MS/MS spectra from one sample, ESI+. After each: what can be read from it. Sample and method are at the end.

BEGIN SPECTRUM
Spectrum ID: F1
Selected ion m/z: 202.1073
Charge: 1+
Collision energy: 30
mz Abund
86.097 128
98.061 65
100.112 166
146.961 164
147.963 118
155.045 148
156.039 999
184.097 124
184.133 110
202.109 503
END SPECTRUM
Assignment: Mass differences fit H2O to 184.097. Small ions: 100.112 C6H14N+, 98.061 C5H8NO+, 86.097 C5H12N+. Formula: undetermined. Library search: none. It comes off at 8.1 min.

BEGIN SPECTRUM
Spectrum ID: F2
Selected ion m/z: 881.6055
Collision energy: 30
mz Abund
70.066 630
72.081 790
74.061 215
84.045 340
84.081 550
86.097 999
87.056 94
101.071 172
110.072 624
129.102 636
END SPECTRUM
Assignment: Small ions: 129.102 C6H13N2O+, 110.072 C5H8N3+, 101.071 C4H9N2O+, 87.056 C3H7N2O+, 86.097 C5H12N+, 84.081 C5H10N+, 84.045 C4H6NO+, 74.061 C3H8NO+, 72.081 C4H10N+, 70.066 C4H8N+. Commonly read as 110.072 (histidine immonium), 86.097 (leucine or isoleucine immonium), 84.081 (lysine or pipecolate immonium), though other structures fit. Formula: undetermined. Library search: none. The spectrum may be mixed. It comes off at 8.1 min.

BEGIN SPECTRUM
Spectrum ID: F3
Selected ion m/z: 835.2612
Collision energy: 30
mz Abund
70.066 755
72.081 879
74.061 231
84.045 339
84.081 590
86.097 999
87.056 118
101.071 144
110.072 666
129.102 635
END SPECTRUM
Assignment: Small ions: 129.102 C6H13N2O+, 110.072 C5H8N3+, 101.071 C4H9N2O+, 87.056 C3H7N2O+, 86.097 C5H12N+, 84.081 C5H10N+, 84.045 C4H6NO+, 74.061 C3H8NO+, 72.081 C4H10N+, 70.066 C4H8N+. Commonly read as 110.072 (histidine immonium), 86.097 (leucine or isoleucine immonium), 84.081 (lysine or pipecolate immonium), though other structures fit. Formula: undetermined. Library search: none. The spectrum may be mixed. It comes off at 8.1 min.

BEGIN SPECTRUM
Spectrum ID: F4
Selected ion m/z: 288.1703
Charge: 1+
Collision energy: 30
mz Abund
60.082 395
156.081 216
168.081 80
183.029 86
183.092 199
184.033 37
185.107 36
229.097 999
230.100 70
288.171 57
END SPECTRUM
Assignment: C16H22N3O2+; most likely C16H22N3O2 as [M]+. No structure assigned. Confidence 0.81. It comes off at 8.3 min.
Structure candidates for C16H22N3O2 [M]+, most likely first: C[N+](C)(C)CC1NC(C(=O)O)Cc2c1[nH]c1ccccc21 (in silico), p=0.20; something else, p=0.80
Peak formulas, by exact mass: 60.082 C3H10N+; 156.081 C11H10N+ (loss of C5H12N2O2); 168.081 C12H10N+ (loss of C4H12N2O2); 183.092 C12H11N2+ (loss of C4H11NO2); 229.097 C13H13N2O2+ (loss of C3H9N); 288.171 precursor

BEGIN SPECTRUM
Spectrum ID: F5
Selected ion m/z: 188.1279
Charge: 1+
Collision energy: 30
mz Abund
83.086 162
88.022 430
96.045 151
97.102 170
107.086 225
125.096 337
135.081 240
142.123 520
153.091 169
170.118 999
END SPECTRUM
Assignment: C9H18NO3+; most likely C9H17NO3 as [M+H]+. No structure assigned. Confidence 0.87. It comes off at 8.3 min.
Peak formulas, by exact mass: 83.086 C6H11+ (loss of C3H7NO3); 96.045 C5H6NO+ (loss of C4H12O2); 97.102 C7H13+ (loss of C2H5NO3); 107.086 C8H11+ (loss of CH7NO3); 125.096 C8H13O+ (loss of CH5NO2); 135.081 C9H11O+ (loss of 2 H2O + NH3); 142.123 C8H16NO+ (loss of CH2O2); 153.091 C9H13O2+ (loss of H2O + NH3); 170.118 C9H16NO2+ (loss of H2O)

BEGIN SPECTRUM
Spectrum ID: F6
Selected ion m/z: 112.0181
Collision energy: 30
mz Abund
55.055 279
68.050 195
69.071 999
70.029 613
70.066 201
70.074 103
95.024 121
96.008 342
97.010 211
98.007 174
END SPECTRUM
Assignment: Formula: undetermined. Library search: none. The spectrum may be mixed. It comes off at 8.5 min.

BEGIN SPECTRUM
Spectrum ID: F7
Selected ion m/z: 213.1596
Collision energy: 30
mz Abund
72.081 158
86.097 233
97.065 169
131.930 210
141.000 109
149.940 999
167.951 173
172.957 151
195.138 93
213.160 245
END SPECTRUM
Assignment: Ion formula probably C11H21N2O2+. Another ion of the same compound would help confirm this. Much of the strong signal is not assigned to this ion. It comes off at 8.6 min.

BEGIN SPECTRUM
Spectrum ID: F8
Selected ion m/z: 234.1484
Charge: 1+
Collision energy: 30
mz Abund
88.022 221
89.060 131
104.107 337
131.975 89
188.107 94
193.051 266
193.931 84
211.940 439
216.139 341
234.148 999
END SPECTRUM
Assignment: Ion formula C14H20NO2+; adduct and structure open. Confidence 0.94. It comes off at 8.7 min.
Peak formulas, by exact mass: 104.107 C5H14NO+ (loss of C9H6O); 188.107 C12H14NO+ (loss of C2H6O); 216.139 C14H18NO+ (loss of H2O); 234.148 precursor

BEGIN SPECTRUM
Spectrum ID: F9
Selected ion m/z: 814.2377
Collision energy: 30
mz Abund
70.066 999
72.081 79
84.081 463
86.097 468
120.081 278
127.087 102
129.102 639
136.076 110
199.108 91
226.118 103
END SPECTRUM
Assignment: Small ions: 136.076 C8H10NO+, 129.102 C6H13N2O+, 127.087 C6H11N2O+, 120.081 C8H10N+, 86.097 C5H12N+, 84.081 C5H10N+, 72.081 C4H10N+, 70.066 C4H8N+. Commonly read as 120.081 (phenylalanine immonium), 84.081 (lysine or pipecolate immonium), 70.066 (proline immonium), though other structures fit. Formula: undetermined. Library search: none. The spectrum may be mixed. It comes off at 8.9 min.

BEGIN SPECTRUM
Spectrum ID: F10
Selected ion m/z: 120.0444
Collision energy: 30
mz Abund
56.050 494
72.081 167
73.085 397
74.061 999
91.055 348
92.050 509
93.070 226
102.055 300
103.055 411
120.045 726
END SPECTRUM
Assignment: Ion formula C7H6NO+; adduct and structure open. The spectrum may be mixed. It comes off at 8.9 min.

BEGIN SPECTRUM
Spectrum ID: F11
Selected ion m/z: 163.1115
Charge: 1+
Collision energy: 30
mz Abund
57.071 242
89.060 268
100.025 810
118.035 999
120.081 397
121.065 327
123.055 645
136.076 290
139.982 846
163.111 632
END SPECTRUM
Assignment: Mass differences fit C3H6 to 121.065. Small ions: 121.065 C8H9O+, 120.081 C8H10N+. Commonly read as 120.081 (phenylalanine immonium), though other structures fit. Formula: undetermined. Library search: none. The spectrum may be mixed. It comes off at 9.0 min.

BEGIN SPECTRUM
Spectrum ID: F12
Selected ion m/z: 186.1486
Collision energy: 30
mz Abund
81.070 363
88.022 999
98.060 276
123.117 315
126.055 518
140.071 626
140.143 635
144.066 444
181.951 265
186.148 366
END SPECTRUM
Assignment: C10H20NO2+; most likely C10H19NO2 as [M+H]+. No structure assigned. The spectrum may be mixed. It comes off at 9.0 min.

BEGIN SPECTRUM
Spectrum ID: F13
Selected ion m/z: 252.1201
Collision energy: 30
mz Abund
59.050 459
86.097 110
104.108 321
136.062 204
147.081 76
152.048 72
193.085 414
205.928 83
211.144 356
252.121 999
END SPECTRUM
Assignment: Ion formula C11H19NNaO4+; adduct and structure open. Another ion of the same compound would help confirm this. It comes off at 9.1 min.

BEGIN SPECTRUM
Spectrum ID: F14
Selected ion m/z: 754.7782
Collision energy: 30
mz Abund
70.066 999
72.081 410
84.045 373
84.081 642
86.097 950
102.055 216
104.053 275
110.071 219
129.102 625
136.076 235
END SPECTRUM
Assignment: Small ions: 136.076 C8H10NO+, 86.097 C5H12N+, 84.081 C5H10N+, 84.045 C4H6NO+, 72.081 C4H10N+, 70.066 C4H8N+. Commonly read as 136.076 (tyrosine immonium), 86.097 (leucine or isoleucine immonium), 84.081 (lysine or pipecolate immonium), though other structures fit. Ranked ion formulas (unconfirmed): C52H100NO+, score 0.75. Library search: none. The spectrum may be mixed. It comes off at 9.1 min.

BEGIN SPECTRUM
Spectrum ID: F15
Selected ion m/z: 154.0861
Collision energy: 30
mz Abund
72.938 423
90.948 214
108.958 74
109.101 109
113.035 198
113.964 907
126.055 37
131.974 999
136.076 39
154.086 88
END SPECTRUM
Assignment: Ion formula probably C8H12NO2+. Another ion of the same compound would help confirm this. Much of the strong signal is not assigned to this ion. The spectrum may be mixed. It comes off at 9.2 min.

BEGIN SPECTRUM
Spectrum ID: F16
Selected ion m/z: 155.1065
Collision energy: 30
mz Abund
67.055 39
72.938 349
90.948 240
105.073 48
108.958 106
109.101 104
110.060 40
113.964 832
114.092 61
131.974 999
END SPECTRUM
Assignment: Ion formula probably C9H15O2+. Another ion of the same compound would help confirm this. Much of the strong signal is not assigned to this ion. The spectrum may be mixed. It comes off at 9.2 min.

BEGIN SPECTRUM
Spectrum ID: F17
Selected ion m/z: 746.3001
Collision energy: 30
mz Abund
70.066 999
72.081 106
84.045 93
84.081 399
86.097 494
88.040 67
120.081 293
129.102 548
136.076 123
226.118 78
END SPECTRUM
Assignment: Small ions: 136.076 C8H10NO+, 129.102 C6H13N2O+, 120.081 C8H10N+, 88.040 C3H6NO2+, 86.097 C5H12N+, 84.081 C5H10N+, 84.045 C4H6NO+, 72.081 C4H10N+, 70.066 C4H8N+. Commonly read as 120.081 (phenylalanine immonium), 86.097 (leucine or isoleucine immonium), 84.081 (lysine or pipecolate immonium), though other structures fit. Ranked ion formulas (unconfirmed): C50H40N3O4+, score 0.14. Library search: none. The spectrum may be mixed. It comes off at 9.3 min.

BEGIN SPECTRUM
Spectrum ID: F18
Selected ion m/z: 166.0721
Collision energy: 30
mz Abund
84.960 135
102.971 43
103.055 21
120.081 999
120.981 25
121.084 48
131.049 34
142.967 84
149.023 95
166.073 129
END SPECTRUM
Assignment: Ion formula probably C6H8N5O+. This spectrum alone may not be enough to confirm it. Much of the strong signal is not assigned to this ion. The spectrum may be mixed. It comes off at 9.3 min.

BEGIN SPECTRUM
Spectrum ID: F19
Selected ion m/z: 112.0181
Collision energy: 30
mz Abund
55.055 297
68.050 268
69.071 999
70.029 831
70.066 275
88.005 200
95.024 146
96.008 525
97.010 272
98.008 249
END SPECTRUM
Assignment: Formula: undetermined. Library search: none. The spectrum may be mixed. It comes off at 9.3 min.

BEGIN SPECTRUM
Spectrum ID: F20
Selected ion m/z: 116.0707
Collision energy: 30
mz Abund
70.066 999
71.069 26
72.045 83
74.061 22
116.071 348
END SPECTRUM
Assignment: [M+H]+ of C5H9NO2, probably Proline, O=C(O)C1CCCN1. Class: Carboxylic acids and derivatives. Confidence 0.80. It comes off at 9.4 min.
Structure candidates for C5H9NO2 [M+H]+, most likely first: Proline, O=C(O)C1CCCN1, p=0.80; something else, p=0.20
Peak formulas, by exact mass: 70.066 C4H8N+ pyrrolinium (proline/pyrrolidine immonium); 72.045 C3H6NO+ (loss of C2H4O); 116.071 precursor

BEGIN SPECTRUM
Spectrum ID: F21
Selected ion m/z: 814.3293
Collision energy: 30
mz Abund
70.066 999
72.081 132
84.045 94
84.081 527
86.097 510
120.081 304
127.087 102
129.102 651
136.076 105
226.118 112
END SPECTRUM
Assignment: Small ions: 129.102 C6H13N2O+, 127.087 C6H11N2O+, 120.081 C8H10N+, 86.097 C5H12N+, 84.081 C5H10N+, 84.045 C4H6NO+, 72.081 C4H10N+, 70.066 C4H8N+. Commonly read as 120.081 (phenylalanine immonium), 84.081 (lysine or pipecolate immonium), 70.066 (proline immonium), though other structures fit. Formula: undetermined. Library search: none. The spectrum may be mixed. It comes off at 9.4 min.

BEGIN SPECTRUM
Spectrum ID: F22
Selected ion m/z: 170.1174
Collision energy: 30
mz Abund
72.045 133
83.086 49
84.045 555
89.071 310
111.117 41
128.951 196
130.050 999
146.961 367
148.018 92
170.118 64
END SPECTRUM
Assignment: Ion formula C9H16NO2+; adduct and structure open. Much of the strong signal is not assigned to this ion. The spectrum may be mixed. It comes off at 9.4 min.

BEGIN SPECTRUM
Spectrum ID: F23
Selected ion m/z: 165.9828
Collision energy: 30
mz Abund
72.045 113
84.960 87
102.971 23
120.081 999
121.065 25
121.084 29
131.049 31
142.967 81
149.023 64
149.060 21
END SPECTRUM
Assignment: Formula: undetermined. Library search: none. The spectrum may be mixed. It comes off at 9.5 min.

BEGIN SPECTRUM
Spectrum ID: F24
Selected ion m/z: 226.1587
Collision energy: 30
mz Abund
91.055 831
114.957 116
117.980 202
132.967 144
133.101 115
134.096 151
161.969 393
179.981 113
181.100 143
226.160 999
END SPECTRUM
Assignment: Ion formula C16H20N+; adduct and structure open. It comes off at 9.5 min.

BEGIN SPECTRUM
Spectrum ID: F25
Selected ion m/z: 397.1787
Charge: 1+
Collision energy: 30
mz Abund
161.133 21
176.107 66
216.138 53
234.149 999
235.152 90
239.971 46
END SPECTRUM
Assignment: Ion formula probably C19H29N2O5S+. Class: Carboxylic acids and derivatives. Confidence 0.81. It comes off at 9.6 min.
Peak formulas, by exact mass: 176.107 C11H14NO+; 216.138 C14H18NO+ (loss of C5H11NO4S); 234.149 C14H20NO2+ (loss of C5H9NO3S)

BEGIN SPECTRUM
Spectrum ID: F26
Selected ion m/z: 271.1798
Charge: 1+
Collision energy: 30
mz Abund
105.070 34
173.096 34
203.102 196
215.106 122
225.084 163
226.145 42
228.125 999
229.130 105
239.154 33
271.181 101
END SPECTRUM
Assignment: Ranked ion formulas (unconfirmed): C17H23N2O+, score 0.45. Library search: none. It comes off at 9.7 min.

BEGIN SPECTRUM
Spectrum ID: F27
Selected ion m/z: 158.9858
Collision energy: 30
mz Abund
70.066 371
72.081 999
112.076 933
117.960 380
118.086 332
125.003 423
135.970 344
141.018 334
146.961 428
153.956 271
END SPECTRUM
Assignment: Formula: undetermined. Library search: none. The spectrum may be mixed. It comes off at 9.7 min.

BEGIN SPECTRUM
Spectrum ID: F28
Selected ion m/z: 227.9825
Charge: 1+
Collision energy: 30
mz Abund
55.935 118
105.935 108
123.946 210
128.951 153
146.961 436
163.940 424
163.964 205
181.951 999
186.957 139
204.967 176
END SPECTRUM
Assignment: Reads as inorganic or metal-containing ion. Confidence 0.80. It comes off at 9.7 min.

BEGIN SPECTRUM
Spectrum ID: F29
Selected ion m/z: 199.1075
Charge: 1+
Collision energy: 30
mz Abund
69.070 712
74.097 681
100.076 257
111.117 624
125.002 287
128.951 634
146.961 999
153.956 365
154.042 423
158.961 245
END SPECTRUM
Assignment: Ion formula C9H15N2O3+; adduct and structure open. Much of the strong signal is not assigned to this ion. The spectrum may be mixed. It comes off at 10.0 min.

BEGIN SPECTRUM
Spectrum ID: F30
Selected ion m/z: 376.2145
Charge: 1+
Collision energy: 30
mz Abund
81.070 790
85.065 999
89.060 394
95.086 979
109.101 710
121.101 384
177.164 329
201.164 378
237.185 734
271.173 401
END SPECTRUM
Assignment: Ranked ion formulas (unconfirmed): C18H34NO5S+, score 0.82. The first would be C18H33NO5S as [M+H]+. Assuming C18H34NO5S+: main product ions: 271.173 C15H27O2S+, 237.185 C15H25O2+, 201.164 C15H21+, 177.164 C13H21+, 121.101 C9H13+, 109.101 C8H13+, 95.086 C7H11+, 85.065 C5H9O+, 81.070 C6H9+. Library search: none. It comes off at 10.0 min.

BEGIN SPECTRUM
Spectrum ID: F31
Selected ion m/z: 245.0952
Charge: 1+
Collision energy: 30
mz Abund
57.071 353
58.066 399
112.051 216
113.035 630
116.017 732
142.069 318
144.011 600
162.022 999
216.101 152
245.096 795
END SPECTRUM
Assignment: Ion formula probably C10H17N2O3S+. Confidence 0.58. It comes off at 10.0 min.
Peak formulas, by exact mass: 57.071 C4H9+ (loss of C6H8N2O3S); 58.066 C3H8N+ (loss of C7H9NO3S); 113.035 C4H5N2O2+ (loss of C6H12OS); 116.017 C4H6NOS+ (loss of C6H11NO2); 142.069 C7H12NS+ (loss of C3H5NO3); 144.011 C5H6NO2S+ (loss of C5H11NO); 162.022 C5H8NO3S+ (loss of C5H9N); 245.096 precursor

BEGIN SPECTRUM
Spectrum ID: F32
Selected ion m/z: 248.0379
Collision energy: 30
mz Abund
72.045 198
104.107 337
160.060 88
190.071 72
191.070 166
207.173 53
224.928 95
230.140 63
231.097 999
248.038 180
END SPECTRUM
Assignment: Formula: undetermined. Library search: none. It comes off at 10.2 min.

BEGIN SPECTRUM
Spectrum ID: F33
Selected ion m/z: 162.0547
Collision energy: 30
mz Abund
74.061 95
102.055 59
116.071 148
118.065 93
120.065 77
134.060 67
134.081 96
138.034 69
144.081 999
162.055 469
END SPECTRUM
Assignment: Ion formula probably C9H8NO2+. Much of the strong signal is not assigned to this ion. The spectrum may be mixed. It comes off at 10.3 min.

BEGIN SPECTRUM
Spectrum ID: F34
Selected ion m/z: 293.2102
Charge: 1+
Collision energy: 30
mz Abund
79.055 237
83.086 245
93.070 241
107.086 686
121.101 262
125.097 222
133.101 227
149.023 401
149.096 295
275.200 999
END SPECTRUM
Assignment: Ion formula C18H29O3+; adduct and structure open. Confidence 0.98. It comes off at 10.3 min.
Peak formulas, by exact mass: 79.055 C6H7+; 83.086 C6H11+; 93.070 C7H9+; 107.086 C8H11+ (loss of C10H18O3); 121.101 C9H13+ (loss of C9H16O3); 125.097 C8H13O+ (loss of C10H16O2); 133.101 C10H13+ (loss of C8H16O3); 149.096 C10H13O+ (loss of C8H16O2)

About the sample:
Organism: Mus musculus
Acquired on: Thermo Q Exactive Orbitrap
Sample metadata: method: positive mode; material: kidney; strain: C57BL/6; treatment: sham surgery; time: day 21 after surgery; chromatography: Reversed phase; ACQUITY UPLC® HSS T3 column
Title: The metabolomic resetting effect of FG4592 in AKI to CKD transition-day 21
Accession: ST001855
